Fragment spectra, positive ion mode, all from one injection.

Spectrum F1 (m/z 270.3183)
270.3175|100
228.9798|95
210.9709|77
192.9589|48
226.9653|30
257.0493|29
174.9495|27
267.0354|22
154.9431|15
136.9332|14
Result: Best ion formula, uncertain: C18H40N+. This scan alone may not settle the call. Some main peaks are unassigned, so the spectrum may be mixed. Retention time: 445 s.

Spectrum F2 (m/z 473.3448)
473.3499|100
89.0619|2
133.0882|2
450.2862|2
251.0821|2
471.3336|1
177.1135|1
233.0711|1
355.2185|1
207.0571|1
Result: Best ion formula, uncertain: C24H50NaO7+. This ion alone may not settle the call. Retention time: 439 s.

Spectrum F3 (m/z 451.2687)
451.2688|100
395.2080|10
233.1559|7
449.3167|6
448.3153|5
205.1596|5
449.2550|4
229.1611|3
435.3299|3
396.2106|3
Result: Losses from the precursor: C4H8 to 395.2080. Formula: undetermined. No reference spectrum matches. Retention time: 468 s.

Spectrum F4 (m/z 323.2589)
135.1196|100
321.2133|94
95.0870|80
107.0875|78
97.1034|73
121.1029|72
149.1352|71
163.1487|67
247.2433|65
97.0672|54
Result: Ion formula C20H35O3+; adduct and structure open. Some main peaks are unassigned, so the spectrum may be mixed. Retention time: 430 s.

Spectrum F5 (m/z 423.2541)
180.9918|100 "C4H6O6P+"
152.9969|46 "C3H6O5P+"
162.9810|35 "C4H4O5P+"
199.0025|14
134.9860|11 "C3H4O4P+"
181.9948|5
237.0542|5 "C8H14O6P+"
Result: Tentatively dibutyl 2-dibutoxyphosphorylbutanedioate, CCCCOC(=O)CC(C(=O)OCCCC)P(=O)(OCCCC)OCCCC (C20H39O7P, [M+H]+). This scan alone may not settle the call. (p = 0.53). Retention time: 447 s.
Possible structures for C20H39O7P [M+H]+ (probability): dibutyl 2-dibutoxyphosphorylbutanedioate, CCCCOC(=O)CC(C(=O)OCCCC)P(=O)(OCCCC)OCCCC, p=53%; none of these, p=47%

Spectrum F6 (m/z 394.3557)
133.0876|100
89.0611|90
195.1251|67
303.1882|33
151.0987|22
71.0884|19
175.0205|16
391.7573|15
85.1020|15 "C6H13+"
285.1747|14
Result: [M+NH4]+ of C21H44O5; a weak lead is 2-[2-[2-(2-tridecoxyethoxy)ethoxy]ethoxy]ethanol, CCCCCCCCCCCCCOCCOCCOCCOCCO or something close to it. Likely class: Organooxygen compounds. (p = 0.58). Retention time: 459 s.
Possible structures for C21H44O5 [M+NH4]+ (probability): 2-[2-[2-(2-tridecoxyethoxy)ethoxy]ethoxy]ethanol, CCCCCCCCCCCCCOCCOCCOCCOCCO, p=58%; none of these, p=42%

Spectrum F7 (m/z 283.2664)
93.0715|100 "C7H9+"
135.1190|99
107.0880|95
121.1028|81 "C9H13+"
97.1034|77
95.0873|75 "C7H11+"
83.0878|73
149.1340|70 "C11H17+"
97.0674|58
81.0718|54 "C6H9+"
Result: Likely formula C18H34O2 ([M+H]+, ion C18H35O2+). Likely class: Fatty Acyls. (p = 0.86). Retention time: 425 s.

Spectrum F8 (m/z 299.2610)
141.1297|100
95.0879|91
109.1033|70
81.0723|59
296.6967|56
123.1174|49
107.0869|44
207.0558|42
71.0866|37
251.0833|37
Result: Small ions: 71.0866 C5H11+. Formula: undetermined. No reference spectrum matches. Retention time: 440 s.

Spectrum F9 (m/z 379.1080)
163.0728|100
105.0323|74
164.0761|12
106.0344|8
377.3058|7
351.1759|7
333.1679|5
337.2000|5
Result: Candidate ion formulas, none certain: C16H19N4O5S+, score 0.15. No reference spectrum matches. Retention time: 397 s.

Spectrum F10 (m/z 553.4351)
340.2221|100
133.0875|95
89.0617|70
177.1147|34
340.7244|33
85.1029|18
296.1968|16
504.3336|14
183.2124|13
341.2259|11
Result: Small ions: 89.0617 C4H9O2+, 85.1029 C6H13+. Often a marker: 89.0617 (polyethylene glycol unit); isomers are possible. Formula: undetermined. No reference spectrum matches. Retention time: 449 s.

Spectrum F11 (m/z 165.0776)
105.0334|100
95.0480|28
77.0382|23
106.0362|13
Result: Candidate ion formulas, none certain: C7H9N4O+, score 0.80. The first would be C7H8N4O as [M+H]+. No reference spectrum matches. Retention time: 407 s.

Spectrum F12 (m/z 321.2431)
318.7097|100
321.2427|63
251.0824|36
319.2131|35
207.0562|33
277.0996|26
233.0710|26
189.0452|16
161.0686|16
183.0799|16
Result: Ion formula C18H34NaO3+; adduct and structure open. This ion alone may not settle the call. Some main peaks are unassigned, so the spectrum may be mixed. Retention time: 438 s.

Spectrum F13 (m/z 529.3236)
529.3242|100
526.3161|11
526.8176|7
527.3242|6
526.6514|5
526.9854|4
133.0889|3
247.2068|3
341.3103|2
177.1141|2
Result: Best ion formula, uncertain: C26H51NaO7P+. This ion alone may not settle the call. Retention time: 421 s.

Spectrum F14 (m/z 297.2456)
183.1401|100 "C11H19O2+"
95.0875|88 "C7H11+"
153.1294|68 "C10H17O+"
169.1248|54
81.0722|49
93.0717|48 "C7H9+"
135.1188|44 "C10H15+"
107.0872|42 "C8H11+"
255.2135|41
121.1028|37 "C9H13+"
Result: Ion formula C18H33O3+; adduct and structure open. This scan alone may not settle the call. (p = 0.98). Retention time: 422 s.

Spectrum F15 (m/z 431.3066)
271.2003|100 "C14H27N2O3+"
253.1899|80 "C14H25N2O2+"
255.2051|32 "C14H27N2O2+"
273.2154|26 "C14H29N2O3+"
157.0988|26 "C7H13N2O2+"
272.2033|23
413.2971|19 "C22H41N2O5+ loss of H2O"
159.1144|18 "C7H15N2O2+"
147.1141|18 "C6H15N2O2+"
254.1936|16
Result: Best ion formula, uncertain: C22H43N2O6+. This scan alone may not settle the call. (p = 0.58). Retention time: 399 s.
Possible structures for C22H42N2O6 [M+H]+ (probability): N-3-hydroxy-13-methyl-hexadecanoyl glycyl-serine, CC(C)CCCCCCCCCCCC(O)CC(=O)NCC(=O)NC(CO)C(=O)O, p=30%; none of these, p=70%

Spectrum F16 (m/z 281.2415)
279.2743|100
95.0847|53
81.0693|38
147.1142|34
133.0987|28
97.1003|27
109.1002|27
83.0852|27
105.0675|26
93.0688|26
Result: Formula: undetermined. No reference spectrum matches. Retention time: 399 s.

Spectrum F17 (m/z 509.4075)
369.3538|100
142.0280|97
147.1188|40 "C11H15+"
161.1352|34
89.0616|34
133.0872|27
370.3588|23
175.1494|19 "C13H19+"
135.1172|16 "C10H15+"
149.1352|16
Result: Likely formula C27H56O8 ([M+H]+, ion C27H57O8+). This scan alone may not settle the call. (p = 0.71). Retention time: 457 s.
Possible structures for C27H56O8 [M+H]+ (probability): CCCCCCCCCCCCCOCCOCCOCCOCCOCCOCCOCCO, p=9%; CC(C)CCCCCCCCCCOCCOCCOCCOCCOCCOCCOCCO, p=7%; none of these, p=84%

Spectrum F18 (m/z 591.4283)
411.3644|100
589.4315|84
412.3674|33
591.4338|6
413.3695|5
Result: Best ion formula, uncertain: C35H59O7+. Retention time: 474 s.

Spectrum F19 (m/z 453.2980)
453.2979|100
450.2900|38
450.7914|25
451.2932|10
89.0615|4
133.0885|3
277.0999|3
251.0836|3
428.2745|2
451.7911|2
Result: Ion formula C27H42NaO4+; adduct and structure open. This ion alone may not settle the call. Retention time: 431 s.

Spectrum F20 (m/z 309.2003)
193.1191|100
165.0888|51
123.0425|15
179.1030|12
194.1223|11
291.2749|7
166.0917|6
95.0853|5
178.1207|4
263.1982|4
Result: Candidate ion formulas, none certain: C13H29N2O6+, score 0.53. The first would be C13H28N2O6 as [M+H]+. If C13H29N2O6+: peaks explained: 263.1982 C12H27N2O4+, 193.1191 C7H17N2O4+, 179.1030 C6H15N2O4+, 165.0888 C5H13N2O4+, 123.0425 C7H7O2+, 95.0853 C7H11+. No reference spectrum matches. Retention time: 382 s.

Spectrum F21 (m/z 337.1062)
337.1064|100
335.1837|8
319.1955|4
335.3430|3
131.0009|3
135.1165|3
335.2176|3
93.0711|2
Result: Best ion formula, uncertain: C18H18NaO5+. This ion alone may not settle the call. Retention time: 481 s.

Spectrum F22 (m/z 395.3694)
145.1025|100 "C11H13+"
159.1187|82 "C12H15+"
395.3699|61 "precursor"
147.1183|52 "C11H15+"
133.1028|49 "C10H13+"
131.0869|34 "C10H11+"
105.0708|29 "C8H9+"
109.1025|28 "C8H13+"
157.1037|26
81.0716|23 "C6H9+"
Result: Likely formula C29H50O2 ([M+H-2H2O]+, ion C29H47+). Likely class: Steroids and steroid derivatives. (p = 0.90). Retention time: 463 s.

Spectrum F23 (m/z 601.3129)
601.3135|100 "precursor"
315.0982|36
527.2397|16 "C24H41NaO9P+ loss of C4H10O"
545.2501|15 "C24H43NaO10P+ loss of C4H8"
259.0353|14
179.0692|12
499.2448|11
471.1778|9 "C20H33NaO9P+"
316.1027|5
546.2543|5
Result: Likely formula C28H51O10P ([M+Na]+, ion C28H51NaO10P+). This scan alone may not settle the call. (p = 0.78). Retention time: 489 s.

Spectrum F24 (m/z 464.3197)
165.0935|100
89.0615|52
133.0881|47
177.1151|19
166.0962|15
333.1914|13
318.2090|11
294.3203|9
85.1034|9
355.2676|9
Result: Small ions: 89.0615 C4H9O2+. Often a marker: 89.0615 (polyethylene glycol unit); isomers are possible. Formula: undetermined. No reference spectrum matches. Retention time: 437 s.

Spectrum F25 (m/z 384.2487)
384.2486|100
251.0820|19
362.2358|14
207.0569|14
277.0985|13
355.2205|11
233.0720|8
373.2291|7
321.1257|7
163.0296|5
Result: Likely calcium adduct ion: CaC16H39N3O3Na+. (p = 0.54). Retention time: 442 s.

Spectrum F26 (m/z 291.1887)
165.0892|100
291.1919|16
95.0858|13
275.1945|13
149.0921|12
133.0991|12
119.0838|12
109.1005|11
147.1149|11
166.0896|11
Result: Candidate ion formulas, none certain: C13H27N2O5+, score 0.10. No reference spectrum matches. Retention time: 385 s.

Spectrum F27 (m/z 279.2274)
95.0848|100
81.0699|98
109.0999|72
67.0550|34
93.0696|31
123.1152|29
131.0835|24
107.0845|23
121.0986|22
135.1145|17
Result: Candidate ion formulas, none certain: C13H31N2O4+, score 0.71. The first would be C13H30N2O4 as [M+H]+. If C13H31N2O4+: fragments: 135.1145 C5H15N2O2+, 131.0835 C5H11N2O2+, 123.1152 C9H15+, 121.0986 C4H13N2O2+, 109.0999 C8H13+, 107.0845 C8H11+, 95.0848 C7H11+, 93.0696 C7H9+, 81.0699 C6H9+, 67.0550 C5H7+. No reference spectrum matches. Retention time: 381 s.

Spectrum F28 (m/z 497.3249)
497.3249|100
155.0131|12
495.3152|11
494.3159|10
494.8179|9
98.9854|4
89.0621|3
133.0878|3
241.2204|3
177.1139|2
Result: Best ion formula, uncertain: C24H50O8P+. Retention time: 426 s.

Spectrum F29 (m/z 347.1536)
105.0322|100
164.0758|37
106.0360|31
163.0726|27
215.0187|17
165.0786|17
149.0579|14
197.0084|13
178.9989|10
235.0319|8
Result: Best ion formula, uncertain: C19H23O6+. The call may need more than this one scan. Some main peaks are unassigned, so the spectrum may be mixed. Retention time: 392 s.

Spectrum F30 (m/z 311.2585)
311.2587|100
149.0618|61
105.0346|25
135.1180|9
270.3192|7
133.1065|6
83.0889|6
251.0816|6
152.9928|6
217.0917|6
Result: Candidate ion formulas, none certain: C19H35O3+, score 0.58. If C19H35O3+: fragments: 135.1180 C10H15+, 105.0346 C7H5O+. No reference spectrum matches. Retention time: 450 s.

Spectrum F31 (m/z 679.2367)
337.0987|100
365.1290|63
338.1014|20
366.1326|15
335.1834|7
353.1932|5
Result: Candidate ion formulas, none certain: C36H39O13+, score 0.14. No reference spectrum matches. Retention time: 392 s.

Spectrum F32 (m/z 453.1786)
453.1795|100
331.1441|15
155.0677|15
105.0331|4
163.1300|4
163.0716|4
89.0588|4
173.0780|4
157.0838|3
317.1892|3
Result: Small ions: 89.0588 C4H9O2+. Often a marker: 89.0588 (polyethylene glycol unit); isomers are possible. Formula: undetermined. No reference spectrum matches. Retention time: 400 s.

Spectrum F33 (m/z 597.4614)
133.0880|100 "C6H13O3+"
384.2496|80
89.0614|70 "C4H9O2+"
177.1143|41 "C8H17O4+"
384.7513|31
270.3176|25
183.2137|19
531.3929|18 "C29H55O8+ loss of C2H10O2"
595.2576|18
85.1029|16 "C6H13+"
Result: Best ion formula, uncertain: C31H65O10+. The call may need more than this one scan. (p = 0.63). Retention time: 447 s.
Possible structures for C31H64O10 [M+H]+ (probability): CCCCOC(C)COC(C)COC(C)COC(C)COC(C)COC(C)COC(C)COC(C)COC(C)CO, p=9%; CCCCOCC(C)OCC(C)OCC(C)OCC(C)OCC(C)OCC(C)OCC(C)OCC(C)OCC(C)O, p=8%; none of these, p=83%

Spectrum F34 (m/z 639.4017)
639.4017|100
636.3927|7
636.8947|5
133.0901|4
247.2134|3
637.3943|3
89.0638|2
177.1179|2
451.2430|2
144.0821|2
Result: Best ion formula, uncertain: C33H60NaO10+. This ion alone may not settle the call. Retention time: 415 s.

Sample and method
Source: Homo sapiens
MS platform: impact
Method: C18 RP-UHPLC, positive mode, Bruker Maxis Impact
Material: Stool
Title: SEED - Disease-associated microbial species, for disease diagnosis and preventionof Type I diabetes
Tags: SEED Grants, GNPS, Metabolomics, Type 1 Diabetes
